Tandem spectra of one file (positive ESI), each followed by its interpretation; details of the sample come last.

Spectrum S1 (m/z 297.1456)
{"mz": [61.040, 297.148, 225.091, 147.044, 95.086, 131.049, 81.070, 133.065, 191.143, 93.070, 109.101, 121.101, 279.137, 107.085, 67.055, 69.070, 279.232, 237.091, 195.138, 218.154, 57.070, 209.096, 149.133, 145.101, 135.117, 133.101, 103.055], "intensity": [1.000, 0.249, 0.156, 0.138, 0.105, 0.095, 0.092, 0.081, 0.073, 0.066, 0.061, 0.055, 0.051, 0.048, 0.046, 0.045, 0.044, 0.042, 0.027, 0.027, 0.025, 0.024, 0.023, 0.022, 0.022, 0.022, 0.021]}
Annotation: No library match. Formula: undetermined. By mass alone: 121.101 C9H13+, 109.101 C8H13+, 95.086 C7H11+, 93.070 C7H9+, 81.070 C6H9+. Observed at 4.7 min.

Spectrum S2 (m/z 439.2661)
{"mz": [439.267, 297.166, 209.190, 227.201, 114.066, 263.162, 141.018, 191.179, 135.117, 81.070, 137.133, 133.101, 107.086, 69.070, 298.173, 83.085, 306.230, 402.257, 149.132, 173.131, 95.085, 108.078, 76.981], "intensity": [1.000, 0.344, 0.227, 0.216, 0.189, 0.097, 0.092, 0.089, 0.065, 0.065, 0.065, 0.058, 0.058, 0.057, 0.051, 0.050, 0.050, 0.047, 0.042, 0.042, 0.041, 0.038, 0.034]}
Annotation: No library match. Tentative formulas, best first: C22H40NaO7+, score 0.11. By mass alone: 149.132 C11H17+, 137.133 C10H17+, 135.117 C10H15+, 133.101 C10H13+, 107.086 C8H11+, 95.085 C7H11+, 83.085 C6H11+, 81.070 C6H9+, 69.070 C5H9+. Observed at 4.7 min.

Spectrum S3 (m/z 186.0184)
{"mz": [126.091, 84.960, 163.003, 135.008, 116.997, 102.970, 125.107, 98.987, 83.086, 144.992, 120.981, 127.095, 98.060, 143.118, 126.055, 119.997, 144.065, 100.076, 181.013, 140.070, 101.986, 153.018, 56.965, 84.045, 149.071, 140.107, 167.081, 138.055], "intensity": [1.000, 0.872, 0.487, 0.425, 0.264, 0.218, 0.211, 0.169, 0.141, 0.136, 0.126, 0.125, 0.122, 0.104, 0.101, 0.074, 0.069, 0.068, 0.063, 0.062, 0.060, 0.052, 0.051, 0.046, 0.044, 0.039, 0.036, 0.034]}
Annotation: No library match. Formula: undetermined. Observed at 4.7 min.

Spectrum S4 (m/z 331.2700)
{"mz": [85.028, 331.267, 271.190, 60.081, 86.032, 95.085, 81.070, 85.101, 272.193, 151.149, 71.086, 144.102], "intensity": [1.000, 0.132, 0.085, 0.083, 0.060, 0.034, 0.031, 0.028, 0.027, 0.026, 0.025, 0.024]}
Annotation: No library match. Tentative formulas, best first: C16H35N4O3+, score 0.59. If right, neutral C16H34N4O3, [M+H]+. If C16H35N4O3+: peaks explained: 85.028 C4H5O2+, 60.081 C3H10N+. Observed at 4.8 min.

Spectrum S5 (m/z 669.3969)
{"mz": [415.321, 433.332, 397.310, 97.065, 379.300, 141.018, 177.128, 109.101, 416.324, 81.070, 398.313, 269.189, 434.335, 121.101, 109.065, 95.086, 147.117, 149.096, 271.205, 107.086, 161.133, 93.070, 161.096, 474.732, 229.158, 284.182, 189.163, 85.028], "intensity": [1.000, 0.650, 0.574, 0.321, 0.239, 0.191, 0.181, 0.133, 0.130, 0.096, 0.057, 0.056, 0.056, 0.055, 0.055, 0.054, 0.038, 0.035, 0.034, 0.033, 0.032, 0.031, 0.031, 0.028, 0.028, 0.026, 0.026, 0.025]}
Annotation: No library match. Formula: undetermined. By mass alone: 121.101 C9H13+, 109.101 C8H13+, 109.065 C7H9O+, 97.065 C6H9O+, 95.086 C7H11+, 81.070 C6H9+. Observed at 4.8 min.

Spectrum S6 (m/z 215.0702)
{"mz": [137.023, 215.070, 72.081, 105.033, 133.101, 137.071, 93.070, 138.027, 151.112, 173.996, 95.085, 132.969, 81.070, 151.076, 150.007, 151.939, 116.997, 105.070, 155.070, 119.085, 107.085], "intensity": [1.000, 0.535, 0.528, 0.228, 0.059, 0.056, 0.055, 0.049, 0.047, 0.044, 0.029, 0.026, 0.025, 0.024, 0.024, 0.022, 0.022, 0.022, 0.022, 0.022, 0.021], "assignment": ["C7H5O3+ (C6H6 lost)", "precursor", "", "C7H5O+", "", "", "", "", "", "", "", "", "", "", "", "", "", "", "", "", ""]}
Annotation: [M+H]+ of C13H10O3; a weak lead is 2,4-Dihydroxybenzophenone, O=C(c1ccccc1)c1ccc(O)cc1O or something close to it. Class: Benzene and substituted derivatives. Confidence 0.63. Observed at 4.8 min.
Ranked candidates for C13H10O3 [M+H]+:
  2,4-Dihydroxybenzophenone, O=C(c1ccccc1)c1ccc(O)cc1O 0.33
  other 0.67

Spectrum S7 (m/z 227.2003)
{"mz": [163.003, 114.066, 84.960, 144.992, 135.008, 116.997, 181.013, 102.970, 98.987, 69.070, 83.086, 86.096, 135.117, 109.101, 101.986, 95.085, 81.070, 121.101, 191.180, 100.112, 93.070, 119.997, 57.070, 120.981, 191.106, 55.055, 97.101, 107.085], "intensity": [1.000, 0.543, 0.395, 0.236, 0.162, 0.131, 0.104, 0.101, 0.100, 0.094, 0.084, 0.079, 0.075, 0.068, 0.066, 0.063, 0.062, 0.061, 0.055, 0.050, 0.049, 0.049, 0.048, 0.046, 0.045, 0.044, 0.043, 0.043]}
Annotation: Composition C14H27O2+; not identified further. This scan alone may not settle the call. Some main peaks are unassigned, so the spectrum may be mixed. Observed at 4.8 min.

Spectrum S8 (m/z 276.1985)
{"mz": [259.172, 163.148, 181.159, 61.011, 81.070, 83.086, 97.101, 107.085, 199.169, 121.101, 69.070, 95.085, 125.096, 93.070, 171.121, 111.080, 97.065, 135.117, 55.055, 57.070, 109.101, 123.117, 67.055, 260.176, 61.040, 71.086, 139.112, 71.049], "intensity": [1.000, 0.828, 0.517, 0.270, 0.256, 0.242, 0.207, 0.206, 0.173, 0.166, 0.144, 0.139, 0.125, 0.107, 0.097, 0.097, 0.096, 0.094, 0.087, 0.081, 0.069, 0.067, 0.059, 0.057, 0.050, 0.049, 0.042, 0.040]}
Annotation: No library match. Tentative formulas, best first: C14H30NO2S+, score 0.89. If right, neutral C14H29NO2S, [M+H]+. If C14H30NO2S+: main product ions: 259.172 C14H27O2S+, 199.169 C12H23O2+, 181.159 C12H21O+, 171.121 C10H19S+, 163.148 C12H19+, 139.112 C9H15O+, 135.117 C10H15+, 125.096 C8H13O+, 123.117 C9H15+, 121.101 C9H13+, 111.080 C7H11O+, 109.101 C8H13+, 107.085 C8H11+, 97.101 C7H13+, 97.065 C6H9O+, 95.085 C7H11+, 93.070 C7H9+, 83.086 C6H11+, 81.070 C6H9+, 71.086 C5H11+, 71.049 C4H7O+, 69.070 C5H9+, 67.055 C5H7+, 61.011 C2H5S+, 57.070 C4H9+, 55.055 C4H7+. Mass differences fit NH3 to 259.172. Observed at 4.8 min.

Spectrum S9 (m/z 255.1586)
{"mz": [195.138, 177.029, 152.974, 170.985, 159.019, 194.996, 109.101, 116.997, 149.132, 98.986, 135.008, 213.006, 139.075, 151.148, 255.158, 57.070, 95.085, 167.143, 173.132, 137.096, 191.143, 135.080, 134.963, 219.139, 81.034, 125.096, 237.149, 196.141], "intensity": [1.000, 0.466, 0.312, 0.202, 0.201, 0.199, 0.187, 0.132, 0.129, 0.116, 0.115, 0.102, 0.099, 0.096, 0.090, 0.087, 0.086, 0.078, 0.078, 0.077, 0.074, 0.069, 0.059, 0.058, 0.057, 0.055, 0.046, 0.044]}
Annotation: Likely formula C14H22O4 ([M+H]+, ion C14H23O4+). Some main peaks are unassigned, so the spectrum may be mixed. Observed at 4.7 min.

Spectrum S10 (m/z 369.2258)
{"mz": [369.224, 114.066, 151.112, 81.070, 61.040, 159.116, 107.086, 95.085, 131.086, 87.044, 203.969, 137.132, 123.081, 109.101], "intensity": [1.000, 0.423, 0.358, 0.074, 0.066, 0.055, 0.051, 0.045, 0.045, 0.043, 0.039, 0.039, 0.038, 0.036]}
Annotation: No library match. Formula: undetermined. By mass alone: 159.116 C12H15+, 151.112 C10H15O+, 137.132 C10H17+, 131.086 C10H11+, 123.081 C8H11O+, 109.101 C8H13+, 107.086 C8H11+, 95.085 C7H11+, 87.044 C4H7O2+, 81.070 C6H9+. Observed at 4.7 min.

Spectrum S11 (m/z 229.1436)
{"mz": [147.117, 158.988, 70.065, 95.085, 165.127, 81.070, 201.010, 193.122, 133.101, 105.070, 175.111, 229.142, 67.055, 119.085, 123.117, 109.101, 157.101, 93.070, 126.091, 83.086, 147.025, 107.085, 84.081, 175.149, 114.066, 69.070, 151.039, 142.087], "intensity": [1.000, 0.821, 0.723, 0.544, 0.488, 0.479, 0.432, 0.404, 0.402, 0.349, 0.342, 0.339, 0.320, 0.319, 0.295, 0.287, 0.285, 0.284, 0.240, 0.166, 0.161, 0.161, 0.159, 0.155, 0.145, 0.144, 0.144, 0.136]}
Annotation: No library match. Formula: undetermined. Mass differences fit 2 H2O to 193.122, 3 H2O to 175.111, CH2O2 + H2O to 165.127, C6H10O4 to 83.086. By mass alone: 165.127 C11H17O+, 123.117 C9H15+, 109.101 C8H13+, 107.085 C8H11+, 95.085 C7H11+, 93.070 C7H9+, 84.081 C5H10N+, 83.086 C6H11+, 81.070 C6H9+, 70.065 C4H8N+, 69.070 C5H9+, 67.055 C5H7+. Possible markers: 84.081 (lysine or pipecolate immonium), 70.065 (proline immonium). Observed at 4.7 min.

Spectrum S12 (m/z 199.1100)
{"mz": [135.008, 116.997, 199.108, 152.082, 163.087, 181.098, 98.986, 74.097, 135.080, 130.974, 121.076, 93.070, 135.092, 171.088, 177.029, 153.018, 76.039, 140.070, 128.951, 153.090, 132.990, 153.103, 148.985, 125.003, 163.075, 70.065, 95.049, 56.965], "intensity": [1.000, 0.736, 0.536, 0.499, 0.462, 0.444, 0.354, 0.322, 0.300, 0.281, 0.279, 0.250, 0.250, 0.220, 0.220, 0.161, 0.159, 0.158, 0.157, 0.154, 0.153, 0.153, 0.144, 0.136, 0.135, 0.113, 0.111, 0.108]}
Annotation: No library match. Formula: undetermined. By mass alone: 153.103 C8H13N2O+, 135.080 C9H11O+, 93.070 C7H9+, 74.097 C4H12N+. Observed at 4.7 min.

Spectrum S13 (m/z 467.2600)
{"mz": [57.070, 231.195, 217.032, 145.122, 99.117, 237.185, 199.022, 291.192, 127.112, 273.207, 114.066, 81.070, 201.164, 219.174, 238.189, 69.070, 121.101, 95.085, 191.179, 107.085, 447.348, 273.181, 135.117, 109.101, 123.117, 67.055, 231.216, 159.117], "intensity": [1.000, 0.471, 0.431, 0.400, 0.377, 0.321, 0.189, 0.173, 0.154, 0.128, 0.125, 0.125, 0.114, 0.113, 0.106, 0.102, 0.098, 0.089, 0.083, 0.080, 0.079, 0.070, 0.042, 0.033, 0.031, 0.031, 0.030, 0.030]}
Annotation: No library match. Tentative formulas, best first: C23H40NaO8+, score 0.08. By mass alone: 145.122 C8H17O2+, 127.112 C8H15O+, 121.101 C9H13+, 107.085 C8H11+, 99.117 C7H15+, 95.085 C7H11+, 81.070 C6H9+, 69.070 C5H9+, 57.070 C4H9+. Observed at 4.8 min.

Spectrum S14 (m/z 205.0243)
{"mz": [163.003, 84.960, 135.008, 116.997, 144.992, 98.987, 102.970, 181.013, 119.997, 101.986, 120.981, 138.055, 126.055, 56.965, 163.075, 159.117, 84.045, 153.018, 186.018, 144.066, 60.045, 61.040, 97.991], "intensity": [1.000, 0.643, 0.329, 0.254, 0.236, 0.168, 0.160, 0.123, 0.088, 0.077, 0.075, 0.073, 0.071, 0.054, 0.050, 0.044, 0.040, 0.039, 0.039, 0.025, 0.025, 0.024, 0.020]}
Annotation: Probably not a sample metabolite as such: calcium adduct ion, CaC3H9N4O4+. Confidence 0.82. Observed at 4.8 min.

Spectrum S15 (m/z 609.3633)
{"mz": [433.331, 415.320, 397.309, 97.065, 177.128, 141.018, 81.070, 95.086, 379.300, 109.101, 145.101, 163.113, 590.867, 366.869, 548.732, 149.096, 133.101, 506.276, 589.572, 147.117, 299.356, 139.968, 173.133, 504.690, 119.085, 318.762, 162.952], "intensity": [1.000, 0.729, 0.405, 0.392, 0.243, 0.191, 0.109, 0.100, 0.099, 0.097, 0.065, 0.063, 0.059, 0.057, 0.057, 0.054, 0.053, 0.053, 0.052, 0.052, 0.051, 0.050, 0.049, 0.049, 0.047, 0.046, 0.044], "assignment": ["C27H45O4+", "C27H43O3+", "C27H41O2+", "C6H9O+", "C12H17O+", "C6H5O4+", "C6H9+", "C7H11+", "C27H39O+", "C8H13+", "C11H13+", "C11H15O+", "", "", "", "C10H13O+", "C10H13+", "", "", "C11H15+", "", "", "C13H17+", "", "C9H11+", "", ""]}
Annotation: Likely formula C33H52O10 ([M+H]+, ion C33H53O10+). Class: Steroids and steroid derivatives. Confidence 0.85. Observed at 4.8 min.

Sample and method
Organism or sample type: Homo sapiens
Mass spectrometer: Q Exactive
Preparation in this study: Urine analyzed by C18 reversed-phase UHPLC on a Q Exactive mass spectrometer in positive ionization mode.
Material: urine
Method: C18 RP-UHPLC positive mode, Q Exactive
Clinical group: type 1 diabetes
Project: SEED Grants - - Urine
